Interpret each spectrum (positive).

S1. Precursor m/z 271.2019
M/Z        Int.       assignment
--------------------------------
271.2019   100.0      precursor
99.0918    18.4       C5H11N2+
225.1964   14.3       C13H25N2O+ (loss of CH2O2)
109.1015   1.1        C8H13+
197.0790   0.6
Annotation: Ion C14H27N2O3+, likely [M+H]+ of C14H26N2O3; structure open. Estimated probability 0.85. RT = 4.3 min

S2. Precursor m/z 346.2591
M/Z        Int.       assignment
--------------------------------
346.2611   100.0      precursor
160.1334   51.7       C8H18NO2+
173.1173   40.2       C9H17O3+
211.1334   35.2
155.1067   33.9       C9H15O2+
232.1543   25.8       C11H22NO4+
139.1115   25.1       C9H15O+
196.1331   25.1
293.2113   20.8       C18H29O3+ (loss of 2 H2O + NH3)
142.1228   15.1       C8H16NO+
109.1011   14.8       C8H13+
99.0805    13.3       C6H11O+
311.2216   12.2       C18H31O4+ (loss of H2O + NH3)
293.1775   9.1
Annotation: Ion C18H36NO5+, likely [M+H]+ of C18H35NO5; structure open. Estimated probability 0.85. RT = 5.6 min

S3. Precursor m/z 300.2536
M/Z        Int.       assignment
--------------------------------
114.1278   100.0      C7H16N+
186.1490   95.7       C10H20NO2+
154.1228   24.4       C9H16NO+
100.1121   24.1       C6H14N+
283.1538   9.4
300.2549   8.1        precursor
109.1013   7.4        C8H13+
265.1436   4.7
223.1333   3.9
137.0965   2.6
225.1126   2.1
181.0866   1.9
97.1012    1.9
95.0859    1.7
Annotation: Tentative composition C17H34NO3+. Estimated probability 0.86. RT = 6.6 min

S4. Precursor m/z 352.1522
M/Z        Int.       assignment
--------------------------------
317.1152   100.0      C15H22ClO5+ (loss of H2O + NH3)
221.1174   78.1       C13H17O3+
257.0942   76.5       C13H18ClO3+ (loss of C2H9NO3)
203.1068   75.8       C13H15O2+
99.0441    70.0       C5H7O2+
239.1277   37.1       C13H19O4+
175.1113   19.6       C12H15O+
167.1064   18.5       C10H15O2+
239.0846   14.4
179.1072   14.2       C11H15O2+
275.1036   13.8
165.0916   13.6       C10H13O2+
127.0392   13.3       C6H7O3+
161.0968   12.4       C11H13O+
Annotation: Tentative composition C15H27ClNO6+. Estimated probability 0.82. RT = 7.1 min

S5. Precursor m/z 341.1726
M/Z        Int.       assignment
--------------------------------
89.0598    100.0      C4H9O2+
145.1225   43.1       C8H17O2+
139.0155   19.6       C3H8O4P+
243.0981   13.1
197.0575   9.1        C6H14O5P+
101.0959   6.8        C6H13O+
98.9841    5.9        H4O4P+
99.0804    4.7        C6H11O+
95.0857    4.6        C7H11+
133.1013   4.2        C10H13+
90.9763    4.2
137.0957   3.7
123.0801   3.5
124.9997   3.3
Annotation: Tentative composition C14H30O7P+. Estimated probability 0.75. RT = 7.1 min

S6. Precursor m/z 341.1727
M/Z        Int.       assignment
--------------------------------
89.0598    100.0      C4H9O2+
145.1224   39.3       C8H17O2+
139.0155   37.4       C3H8O4P+
341.1719   8.4        precursor
197.0581   7.4        C6H14O5P+
98.9843    5.8        H4O4P+
101.0960   5.6        C6H13O+
125.0003   4.1        C2H6O4P+
305.1758   2.3
243.0989   1.9
165.0315   1.9
83.0861    1.8
109.0650   1.7
169.0263   1.7
Annotation: Tentative composition C14H30O7P+. Estimated probability 0.75. RT = 7.4 min

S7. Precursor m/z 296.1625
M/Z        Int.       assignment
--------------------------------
201.1042   100.0      C11H18ClO+ (loss of C2H9NO3)
261.1255   39.0       C13H22ClO3+ (loss of H2O + NH3)
219.1150   10.8       C11H20ClO2+ (loss of C2H7NO2)
183.1382   5.5        C11H19O2+
183.0936   3.8
100.1121   2.7
93.0700    2.5
147.1171   2.4
95.0856    2.3
165.1275   2.0
236.1646   1.9
119.0856   1.8
99.0805    1.7
89.0597    1.7
Annotation: Ion C13H27ClNO4+, likely [M+NH4]+ of C13H23ClO4; structure open. Another ion of the same compound would help confirm this. Estimated probability 0.78. RT = 7.6 min

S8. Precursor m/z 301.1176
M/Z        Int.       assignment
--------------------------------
301.1179   100.0      precursor
265.1411   19.4       C13H22NaO4+ (loss of HCl)
97.0650    12.4       C6H9O+
183.1386   11.4       C11H19O2+
165.1270   9.6        C11H17O+
95.0858    4.9        C7H11+
123.1171   4.6        C9H15+
243.1592   3.8        C13H23O4+ (loss of ClNa)
81.0701    3.4        C6H9+
111.0807   3.2        C7H11O+
227.1276   2.8
147.1178   2.4        C11H15+
121.1014   1.9
97.1016    1.9        C7H13+
Annotation: Ion C13H23ClNaO4+, likely [M+Na]+ of C13H23ClO4; structure open. Estimated probability 0.83. RT = 7.7 min

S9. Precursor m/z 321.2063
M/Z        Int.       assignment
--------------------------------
289.1798   100.0      C18H25O3+ (loss of CH4O)
271.1693   74.1       C18H23O2+ (loss of CH6O2)
199.1118   42.1
253.1586   25.6       C18H21O+ (loss of CH8O3)
181.1011   21.6
177.0912   19.9       C11H13O2+
261.1847   18.4       C17H25O2+ (loss of C2H4O2)
233.1537   17.8       C15H21O2+ (loss of C4H8O2)
243.1740   14.4       C17H23O+ (loss of C2H6O3)
161.0966   13.8       C11H13O+
215.1427   12.3       C15H19O+
321.2080   11.9       precursor
184.8890   10.3
205.1221   10.0       C13H17O2+
Annotation: Ion C19H29O4+, likely [M+H]+ of C19H28O4; structure open. Likely class: Fatty Acyls. Estimated probability 0.84. RT = 8.1 min

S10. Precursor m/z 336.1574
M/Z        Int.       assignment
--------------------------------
259.1098   100.0      C13H20ClO3+ (loss of C2H7NO2)
101.0598   67.6       C5H9O2+
129.0547   55.7       C6H9O3+
241.0992   35.9       C13H18ClO2+ (loss of C2H9NO3)
223.1334   28.5       C13H19O3+
319.1307   25.7       C15H24ClO5+ (loss of NH3)
95.0856    21.6       C7H11+
131.0622   16.7       C7H12Cl+
205.1226   16.2       C13H17O2+
199.0887   13.1       C11H16ClO+
213.1043   7.6        C12H18ClO+
151.1120   6.6        C10H15O+
99.0442    6.1        C5H7O2+
187.1122   5.3        C13H15O+
Annotation: Ion C15H27ClNO5+, likely [M+NH4]+ of C15H23ClO5; structure open. Estimated probability 0.79. RT = 8.1 min

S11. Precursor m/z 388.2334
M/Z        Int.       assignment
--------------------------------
151.0755   100.0      C9H11O2+
105.0700   75.1       C8H9+
203.1280   72.3       C10H19O4+
125.0962   63.9       C8H13O+
97.1013    40.2       C7H13+
261.1488   37.3       C16H21O3+
229.1224   36.0
133.0649   26.5       C9H9O+
109.0649   25.9       C7H9O+
107.0857   22.8       C8H11+
123.0806   22.1       C8H11O+
153.0911   20.9       C9H13O2+
201.1278   18.8       C14H17O+
135.0807   17.8       C9H11O+
Annotation: Ion C19H34NO7+, likely [M+NH4]+ of C19H30O7; structure open. Estimated probability 0.82. RT = 8.4 min

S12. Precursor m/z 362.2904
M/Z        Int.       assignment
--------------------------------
173.1175   100.0      C9H17O3+
155.1068   83.6       C9H15O2+
187.1331   82.2       C10H19O3+
109.1013   60.3       C8H13+
277.2166   54.3       C18H29O2+ (loss of CH11NO3)
203.1279   39.0       C10H19O4+
125.0962   36.0       C8H13O+
97.1014    23.0       C7H13+
81.0702    20.3       C6H9+
107.0856   18.7       C8H11+
93.0701    16.1       C7H9+
149.1327   13.6       C11H17+
309.2428   13.5       C19H33O3+ (loss of 2 H2O + NH3)
95.0856    12.9       C7H11+
Annotation: Ion C19H40NO5+, likely [M+NH4]+ of C19H36O5; structure open. Estimated probability 0.95. RT = 8.5 min

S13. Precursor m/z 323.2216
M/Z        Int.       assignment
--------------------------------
81.0702    100.0      C6H9+
323.2233   78.6       precursor
291.2072   64.0
109.0649   61.6       C7H9O+
291.1206   43.9
121.1015   21.8
79.0546    21.2       C6H7+
273.1855   17.9       C18H25O2+ (loss of CH6O2)
107.0856   17.7       C8H11+
95.0855    16.6       C7H11+
113.0598   16.2       C6H9O2+
93.0700    15.9       C7H9+
305.1747   15.8
305.2129   15.0
Annotation: A weak lead: FA 18:4;O2 methyl ester, C19H30O4, [M+H]+. Estimated probability 0.51. RT = 8.5 min

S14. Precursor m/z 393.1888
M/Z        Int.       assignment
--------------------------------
393.1866   100.0      precursor
263.1255   13.5       C13H20NaO4+
281.1353   9.8        C13H22NaO5+
149.0235   5.0        C8H5O3+
95.0858    4.3        C7H11+
109.1008   4.2        C8H13+
179.1060   4.0        C11H15O2+
123.0798   3.3        C8H11O+
107.0858   3.0        C8H11+
150.0265   3.0
121.1008   2.9
135.1161   2.8        C10H15+
155.1071   2.7        C9H15O2+
163.1120   2.6        C11H15O+
Annotation: Ion C19H30NaO7+, likely [M+Na]+ of C19H30O7; structure open. Another ion of the same compound would help confirm this. Estimated probability 0.78. RT = 8.8 min

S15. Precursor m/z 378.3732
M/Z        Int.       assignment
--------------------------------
378.3736   100.0      precursor
196.2061   60.3       C13H26N+
100.1122   34.9       C6H14N+
210.2217   27.2       C14H28N+
86.0966    10.4       C5H12N+
95.0856    5.8        C7H11+
83.0858    4.8        C6H11+
278.2847   4.1        C19H36N+
81.0700    3.6        C6H9+
97.1014    3.3        C7H13+
203.1278   3.0
109.1013   3.0        C8H13+
125.0962   2.2
111.0804   1.7
Annotation: Tentative composition C25H48NO+. Estimated probability 0.69. RT = 9.1 min

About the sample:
Source given for the study: environmental samples
Study design: Interlaboratory comparison of LC-MS/MS analysis of marine dissolved organic matter (PPL solid-phase extracted) and algae extracts. Several labs analysed the same sample set: seawater DOM (M), algae extract (A) and algae-DOM mixtures (A5M, A15M, A45M).
Method: laboratory 1
Material: algae extract
Extract: PPL solid-phase extraction
Data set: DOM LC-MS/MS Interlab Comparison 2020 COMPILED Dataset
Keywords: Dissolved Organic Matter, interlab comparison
